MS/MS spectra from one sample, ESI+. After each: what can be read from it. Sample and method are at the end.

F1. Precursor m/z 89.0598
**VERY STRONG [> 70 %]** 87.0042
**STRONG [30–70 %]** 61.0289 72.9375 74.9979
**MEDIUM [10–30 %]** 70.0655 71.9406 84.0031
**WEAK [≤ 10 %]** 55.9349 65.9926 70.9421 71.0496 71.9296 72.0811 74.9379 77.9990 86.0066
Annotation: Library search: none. No confident formula. Mass differences fit C2H4 to 61.0289. Low-mass fragments fit 61.0289 C2H5O2+. Elutes at 0.6 min.

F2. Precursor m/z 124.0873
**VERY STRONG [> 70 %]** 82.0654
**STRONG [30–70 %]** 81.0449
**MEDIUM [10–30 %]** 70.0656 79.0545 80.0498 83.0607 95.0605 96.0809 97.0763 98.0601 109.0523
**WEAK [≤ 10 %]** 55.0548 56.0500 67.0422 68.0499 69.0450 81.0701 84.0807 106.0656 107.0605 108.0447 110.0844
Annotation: C6H10N3+; most likely C6H9N3 as [M+H]+. No structure assigned. Elutes at 0.6 min.
Peaks: m/z 55.0548 C4H7+ loss of C2H3N3 | m/z 56.0500 C3H6N+ loss of C3H4N2 | m/z 68.0499 C4H6N+ loss of C2H4N2 | m/z 70.0656 C4H8N+ loss of C2H2N2 | m/z 80.0498 C5H6N+ loss of CH4N2 | m/z 81.0449 C4H5N2+ loss of C2H5N | m/z 82.0654 C5H8N+ loss of CH2N2 | m/z 83.0607 C4H7N2+ loss of C2H3N | m/z 95.0605 C5H7N2+ loss of CH3N | m/z 97.0763 C5H9N2+ loss of HCN | m/z 107.0605 C6H7N2+ loss of NH3

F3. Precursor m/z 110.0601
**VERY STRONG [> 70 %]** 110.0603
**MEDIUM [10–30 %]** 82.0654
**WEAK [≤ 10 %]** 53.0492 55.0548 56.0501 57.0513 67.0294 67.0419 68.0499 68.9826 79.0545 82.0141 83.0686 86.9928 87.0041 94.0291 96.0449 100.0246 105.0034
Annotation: C6H8NO+; most likely C6H7NO as [M+H]+. No structure assigned. Elutes at 0.6 min.
Peaks: m/z 55.0548 C4H7+ loss of C2HNO | m/z 56.0501 C3H6N+ loss of C3H2O | m/z 68.0499 C4H6N+ loss of C2H2O | m/z 82.0654 C5H8N+ loss of CO | m/z 94.0291 C5H4NO+ loss of CH4 | m/z 96.0449 C5H6NO+ loss of CH2 | m/z 110.0603 C6H8NO+ (precursor)

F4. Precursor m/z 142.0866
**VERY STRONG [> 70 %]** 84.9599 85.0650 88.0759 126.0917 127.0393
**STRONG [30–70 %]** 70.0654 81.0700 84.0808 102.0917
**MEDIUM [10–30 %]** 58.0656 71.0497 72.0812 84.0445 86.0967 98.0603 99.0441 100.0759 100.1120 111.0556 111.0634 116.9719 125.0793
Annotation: The ion is C7H12NO2+. Elutes at 0.6 min.
Peaks: m/z 58.0656 C3H8N+ loss of C4H4O2 | m/z 70.0654 C4H8N+ loss of C3H4O2 | m/z 71.0497 C4H7O+ loss of C3H5NO | m/z 72.0812 C4H10N+ loss of C3H2O2 | m/z 81.0700 C6H9+ loss of CH3NO2 | m/z 84.0445 C4H6NO+ loss of C3H6O | m/z 84.0808 C5H10N+ loss of C2H2O2 | m/z 85.0650 C5H9O+ loss of C2H3NO | m/z 86.0967 C5H12N+ loss of C2O2 | m/z 88.0759 C4H10NO+ loss of C3H2O | m/z 98.0603 C5H8NO+ loss of C2H4O | m/z 99.0441 C5H7O2+ loss of C2H5N | m/z 100.0759 C5H10NO+ loss of C2H2O

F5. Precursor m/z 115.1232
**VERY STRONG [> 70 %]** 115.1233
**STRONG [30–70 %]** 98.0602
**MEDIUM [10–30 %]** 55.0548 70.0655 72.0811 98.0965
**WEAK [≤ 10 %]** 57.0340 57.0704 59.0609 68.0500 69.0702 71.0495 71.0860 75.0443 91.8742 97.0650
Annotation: The ion is C6H15N2+. Elutes at 0.6 min.
Peaks: m/z 55.0548 C4H7+ loss of C2H8N2 | m/z 57.0704 C4H9+ loss of C2H6N2 | m/z 59.0609 C2H7N2+ loss of C4H8 | m/z 69.0702 C5H9+ loss of CH6N2 | m/z 70.0655 C4H8N+ loss of C2H7N | m/z 71.0860 C5H11+ loss of CH4N2 | m/z 72.0811 C4H10N+ loss of C2H5N | m/z 98.0965 C6H12N+ loss of NH3 | m/z 115.1233 C6H15N2+ (precursor)

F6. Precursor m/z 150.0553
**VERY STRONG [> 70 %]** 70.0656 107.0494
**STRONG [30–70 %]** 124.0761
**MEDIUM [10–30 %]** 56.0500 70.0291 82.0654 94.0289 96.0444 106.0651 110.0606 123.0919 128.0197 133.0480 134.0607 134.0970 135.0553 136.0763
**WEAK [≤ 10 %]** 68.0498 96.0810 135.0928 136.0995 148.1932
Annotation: Ion formula probably C8H8NO2+. Elutes at 0.6 min.

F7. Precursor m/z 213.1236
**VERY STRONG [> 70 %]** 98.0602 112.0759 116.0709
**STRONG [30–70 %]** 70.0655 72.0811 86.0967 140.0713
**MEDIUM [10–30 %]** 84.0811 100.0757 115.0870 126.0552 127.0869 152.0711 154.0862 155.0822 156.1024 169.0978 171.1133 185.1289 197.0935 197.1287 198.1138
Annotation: C10H17N2O3+; most likely C10H16N2O3 as [M+H]+. No structure assigned. Elutes at 0.6 min.
Peaks: m/z 70.0655 C4H8N+ | m/z 72.0811 C4H10N+ | m/z 84.0811 C5H10N+ | m/z 86.0967 C5H12N+ | m/z 98.0602 C5H8NO+ | m/z 100.0757 C5H10NO+ | m/z 112.0759 C6H10NO+ | m/z 115.0870 C5H11N2O+ loss of C5H6O2 | m/z 116.0709 C5H10NO2+ loss of C5H7NO | m/z 126.0552 C6H8NO2+ loss of C4H9NO | m/z 127.0869 C6H11N2O+ loss of C4H6O2 | m/z 140.0713 C7H10NO2+ loss of C3H7NO | m/z 152.0711 C8H10NO2+ loss of C2H7NO | m/z 154.0862 C8H12NO2+ loss of C2H5NO | m/z 155.0822 C7H11N2O2+ loss of C3H6O | m/z 156.1024 C8H14NO2+ loss of C2H3NO | m/z 169.0978 C8H13N2O2+ loss of C2H4O | m/z 171.1133 C8H15N2O2+ loss of C2H2O | m/z 185.1289 C9H17N2O2+ loss of CO | m/z 197.0935 C9H13N2O3+ loss of CH4

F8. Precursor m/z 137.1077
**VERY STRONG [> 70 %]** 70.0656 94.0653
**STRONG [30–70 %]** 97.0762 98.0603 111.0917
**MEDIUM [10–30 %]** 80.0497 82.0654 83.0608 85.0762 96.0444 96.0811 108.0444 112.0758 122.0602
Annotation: Ion formula probably C8H13N2+. Elutes at 0.6 min.
Peaks: m/z 70.0656 C4H8N+ loss of C4H5N | m/z 80.0497 C5H6N+ loss of C3H7N | m/z 82.0654 C5H8N+ loss of C3H5N | m/z 83.0608 C4H7N2+ loss of C4H6 | m/z 85.0762 C4H9N2+ loss of C4H4 | m/z 94.0653 C6H8N+ loss of C2H5N | m/z 96.0811 C6H10N+ loss of C2H3N | m/z 97.0762 C5H9N2+ loss of C3H4 | m/z 111.0917 C6H11N2+ loss of C2H2

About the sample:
Source: Homo sapiens
Mass spectrometer: Q Exactive
Preparation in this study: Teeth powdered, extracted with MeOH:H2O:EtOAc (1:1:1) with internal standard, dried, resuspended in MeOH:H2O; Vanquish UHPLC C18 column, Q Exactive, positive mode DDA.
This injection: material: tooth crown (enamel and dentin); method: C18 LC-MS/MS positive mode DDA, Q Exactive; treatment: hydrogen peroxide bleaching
Study: phase 3 300 human teeth samples
Accession: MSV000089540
